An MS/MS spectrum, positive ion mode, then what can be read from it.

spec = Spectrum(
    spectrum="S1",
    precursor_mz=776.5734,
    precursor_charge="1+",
    peaks=[(87.044, 126, "C4H7O2+"), (89.060, 999, "C4H9O2+"), (113.071, 243), (114.091, 65), (131.070, 49, "C6H11O3+"), (133.086, 833, "C6H13O3+"), (177.112, 196, "C8H17O4+"), (221.139, 69, "C10H21O5+"), (439.206, 103), (495.267, 313), (551.331, 169), (591.361, 301), (607.394, 144), (663.457, 131), (708.460, 48)]
)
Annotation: Tentative composition C38H82NO14+. Estimated probability 0.56. RT 789 s.
Structure candidates for C38H78O14 [M+NH4]+, most likely first: 0.44 CCCCCCCCCCCCOCCOCCOCCOCCOCCOCCOCCOCCOCCOCCOCCOCCOCCO; 0.56 none of these

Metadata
Organism or sample type: Escherichia coli
MS platform: Orbitrap ID-X
Preparation in this study: Culture extracts made by butanol extraction, XAD resin adsorption or methanol pellet extraction; non-targeted LC-MS/MS on an Orbitrap ID-X.
Medium: M9
Extract: methanol pellet extraction
Method: Orbitrap ID-X LC-MS/MS
Project: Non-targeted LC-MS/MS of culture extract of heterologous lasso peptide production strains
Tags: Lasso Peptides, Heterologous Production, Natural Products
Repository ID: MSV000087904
